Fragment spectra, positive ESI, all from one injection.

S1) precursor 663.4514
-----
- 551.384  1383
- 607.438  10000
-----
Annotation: The ion is C42H64O4P+. A better scan would help confirm this. Some main peaks are unassigned, so the spectrum may be mixed. It comes off at 3891 s.

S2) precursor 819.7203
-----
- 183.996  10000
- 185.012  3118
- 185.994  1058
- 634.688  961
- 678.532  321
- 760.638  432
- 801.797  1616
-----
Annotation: Best ion formula, uncertain: C47H98N2O6P+. What was isolated is the M+2 isotope of that ion. It comes off at 3908 s.

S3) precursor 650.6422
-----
- 252.268  437 C17H34N+
- 253.272  573
- 264.268  1498 C18H34N+
- 265.272  1902
- 266.285  1819
- 268.300  3174 C18H38N+
- 282.279  352
- 283.282  378
- 284.295  2686 C18H38NO+
- 302.305  625 C18H40NO2+
- 614.622  645 C42H80NO+ (loss of 2 H2O)
- 632.633  10000 C42H82NO2+ (loss of H2O)
- 650.642  699 precursor
-----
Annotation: A weak lead: Cer 42:1;O2, C42H83NO3, [M+H]+. (p = 0.65). It comes off at 3884 s.

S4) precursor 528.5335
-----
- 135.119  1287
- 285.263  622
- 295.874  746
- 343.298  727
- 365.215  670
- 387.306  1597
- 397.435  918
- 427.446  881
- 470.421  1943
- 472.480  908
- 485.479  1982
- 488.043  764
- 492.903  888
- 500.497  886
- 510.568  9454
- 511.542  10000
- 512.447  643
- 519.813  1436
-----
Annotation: Best ion formula, uncertain: C33H70NO3+. A better scan would help confirm this. It comes off at 3902 s.

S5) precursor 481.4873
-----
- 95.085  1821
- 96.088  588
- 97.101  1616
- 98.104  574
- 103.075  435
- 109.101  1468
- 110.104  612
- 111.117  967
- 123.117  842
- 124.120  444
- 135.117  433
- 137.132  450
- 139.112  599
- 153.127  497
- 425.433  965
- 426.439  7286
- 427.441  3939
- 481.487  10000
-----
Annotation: Low-mass fragments fit 153.127 C10H17O+, 139.112 C9H15O+, 137.132 C10H17+, 135.117 C10H15+, 123.117 C9H15+, 111.117 C8H15+, 109.101 C8H13+, 103.075 C5H11O2+, 97.101 C7H13+, 95.085 C7H11+. No formula scored well. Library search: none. It comes off at 3839 s.

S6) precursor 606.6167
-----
- 266.284  10000 C18H36N+
- 267.287  5503
- 284.294  1570 C18H38NO+
- 285.298  940
- 340.357  2725 C22H46NO+
- 341.360  2104
- 588.607  1664 C40H78NO+ (loss of H2O)
- 589.611  6470
-----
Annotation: Ion C40H80NO2+, likely [M+H]+ of C40H79NO2; structure open. (p = 0.89). It comes off at 3854 s.
Ranked candidates for C40H79NO2 [M+H]+: N-[(E,2S,3R)-3-hydroxyoctadec-4-en-2-yl]docosanamide, CCCCCCCCCCCCCC=CC(O)C(C)NC(=O)CCCCCCCCCCCCCCCCCCCCC (0.30); none of these (0.70)

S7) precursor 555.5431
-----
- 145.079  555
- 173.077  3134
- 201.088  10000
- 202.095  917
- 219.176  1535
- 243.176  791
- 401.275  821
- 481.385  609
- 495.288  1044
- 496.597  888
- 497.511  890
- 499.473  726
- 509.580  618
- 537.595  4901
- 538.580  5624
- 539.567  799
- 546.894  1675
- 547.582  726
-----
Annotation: Best ion formula, uncertain: C34H71N2O3+. A better scan would help confirm this. It comes off at 3844 s.

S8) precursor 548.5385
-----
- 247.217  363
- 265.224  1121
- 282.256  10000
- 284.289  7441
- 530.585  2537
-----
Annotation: The ion is C36H70NO2+. A better scan would help confirm this. It comes off at 3887 s.

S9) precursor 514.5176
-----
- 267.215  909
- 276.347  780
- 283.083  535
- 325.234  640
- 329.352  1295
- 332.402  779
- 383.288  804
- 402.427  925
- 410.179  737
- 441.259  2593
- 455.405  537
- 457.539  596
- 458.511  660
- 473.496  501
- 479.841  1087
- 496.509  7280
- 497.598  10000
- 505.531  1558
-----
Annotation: Best ion formula, uncertain: C32H68NO3+. A better scan would help confirm this. It comes off at 3836 s.

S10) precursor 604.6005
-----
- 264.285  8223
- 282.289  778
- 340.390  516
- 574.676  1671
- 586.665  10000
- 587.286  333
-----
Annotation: The ion is C40H78NO2+. A better scan would help confirm this. Some main peaks are unassigned, so the spectrum may be mixed. It comes off at 3837 s.

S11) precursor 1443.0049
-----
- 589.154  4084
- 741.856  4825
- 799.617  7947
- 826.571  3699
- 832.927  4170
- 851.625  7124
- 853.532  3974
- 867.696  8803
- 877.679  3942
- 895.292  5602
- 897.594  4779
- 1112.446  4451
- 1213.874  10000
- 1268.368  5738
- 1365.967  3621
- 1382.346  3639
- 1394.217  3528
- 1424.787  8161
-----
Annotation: Best ion formula, uncertain: C79H146NO17P2+. Some main peaks are unassigned, so the spectrum may be mixed. It comes off at 3906 s.

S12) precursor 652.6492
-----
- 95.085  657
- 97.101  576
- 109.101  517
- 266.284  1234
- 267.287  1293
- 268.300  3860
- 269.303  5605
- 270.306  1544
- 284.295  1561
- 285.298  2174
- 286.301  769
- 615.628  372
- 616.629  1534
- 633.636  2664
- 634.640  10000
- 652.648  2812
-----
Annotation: The ion is C42H84NO3+. What was isolated is the M+2 isotope of that ion. It comes off at 3875 s.

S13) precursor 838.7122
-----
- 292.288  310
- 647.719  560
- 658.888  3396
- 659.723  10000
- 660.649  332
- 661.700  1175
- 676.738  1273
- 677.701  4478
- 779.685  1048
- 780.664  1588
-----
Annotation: The ion is C50H96NO8+. A better scan would help confirm this. Some main peaks are unassigned, so the spectrum may be mixed. It comes off at 3879 s.

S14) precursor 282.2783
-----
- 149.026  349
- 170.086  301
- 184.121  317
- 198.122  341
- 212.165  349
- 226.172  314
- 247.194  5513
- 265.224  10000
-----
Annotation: Best ion formula, uncertain: C18H36NO+. Some main peaks are unassigned, so the spectrum may be mixed. It comes off at 3893 s.

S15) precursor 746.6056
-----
- 184.016  10000 C7H7NO3P+
- 378.354  390
- 605.674  3989
- 703.660  304
- 728.858  515
-----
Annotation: Best ion formula, uncertain: C42H85NO7P+. A better scan would help confirm this. (p = 0.70). It comes off at 3851 s.

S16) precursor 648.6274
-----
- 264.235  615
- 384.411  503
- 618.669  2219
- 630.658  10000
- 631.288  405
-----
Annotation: The ion is C42H82NO3+. A better scan would help confirm this. Some main peaks are unassigned, so the spectrum may be mixed. It comes off at 3895 s.

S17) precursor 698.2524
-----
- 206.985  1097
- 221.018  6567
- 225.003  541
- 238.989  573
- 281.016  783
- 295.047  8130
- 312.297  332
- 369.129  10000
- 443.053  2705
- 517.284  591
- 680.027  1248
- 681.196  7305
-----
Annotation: Likely siloxane background ion. A better scan would help confirm this. (p = 0.93). It comes off at 3838 s.

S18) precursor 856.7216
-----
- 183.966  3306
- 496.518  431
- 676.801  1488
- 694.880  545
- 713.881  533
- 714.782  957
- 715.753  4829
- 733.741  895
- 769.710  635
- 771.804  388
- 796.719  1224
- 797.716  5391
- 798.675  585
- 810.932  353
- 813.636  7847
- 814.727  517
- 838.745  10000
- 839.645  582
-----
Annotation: Best ion formula, uncertain: C50H98NO9+. A better scan would help confirm this. Some main peaks are unassigned, so the spectrum may be mixed. It comes off at 3872 s.

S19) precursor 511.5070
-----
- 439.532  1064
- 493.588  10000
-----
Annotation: The ion is C33H67O3+. A better scan would help confirm this. Some main peaks are unassigned, so the spectrum may be mixed. It comes off at 3901 s.

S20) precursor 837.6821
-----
- 146.982  1131 C2H5NaO4P+
- 654.615  10000
- 655.625  328
- 778.607  4507 C44H86NNaO6P+ (loss of C3H9N)
- 837.684  481 precursor
-----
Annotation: Probably SM 42:1;O2, C47H95N2O6P, as [M+Na]+. (p = 0.83). It comes off at 3867 s.

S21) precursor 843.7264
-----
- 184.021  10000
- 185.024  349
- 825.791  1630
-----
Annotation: Best ion formula, uncertain: C49H100N2O6P+. A better scan would help confirm this. Some main peaks are unassigned, so the spectrum may be mixed. It comes off at 3894 s.

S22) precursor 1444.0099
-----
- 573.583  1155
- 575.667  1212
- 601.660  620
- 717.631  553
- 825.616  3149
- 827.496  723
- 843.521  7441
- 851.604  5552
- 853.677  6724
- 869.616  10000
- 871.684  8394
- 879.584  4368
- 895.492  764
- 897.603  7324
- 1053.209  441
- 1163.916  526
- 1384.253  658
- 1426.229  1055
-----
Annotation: Best ion formula, uncertain: C79H146NO17P2+. What was isolated is the M+1 isotope of that ion. It comes off at 3905 s.

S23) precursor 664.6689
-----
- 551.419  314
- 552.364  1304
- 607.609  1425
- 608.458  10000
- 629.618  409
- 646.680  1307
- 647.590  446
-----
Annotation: Likely inorganic or metal-containing ion. A better scan would help confirm this. (p = 0.78). It comes off at 3857 s.

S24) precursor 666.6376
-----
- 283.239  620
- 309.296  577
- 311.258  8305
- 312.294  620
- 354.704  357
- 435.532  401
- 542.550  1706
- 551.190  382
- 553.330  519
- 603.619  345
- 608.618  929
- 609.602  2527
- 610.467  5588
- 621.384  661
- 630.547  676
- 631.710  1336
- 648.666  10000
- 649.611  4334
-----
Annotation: Best ion formula, uncertain: C42H84NO4+. It comes off at 3886 s.

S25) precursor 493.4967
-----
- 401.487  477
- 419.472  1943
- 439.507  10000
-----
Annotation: Best ion formula, uncertain: C33H65O2+. A better scan would help confirm this. Some main peaks are unassigned, so the spectrum may be mixed. It comes off at 3900 s.

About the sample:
Organism or sample type: Homo sapiens
Acquired on: LTQ Orbitrap Velos
Preparation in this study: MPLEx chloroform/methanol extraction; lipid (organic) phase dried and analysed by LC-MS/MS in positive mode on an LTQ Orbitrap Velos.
Sample: time: 12 hours; material: Calu-3 2B4 cells; method: lipidomics, positive mode; treatment: MERS-CoV delta35 mutant infection
Dataset: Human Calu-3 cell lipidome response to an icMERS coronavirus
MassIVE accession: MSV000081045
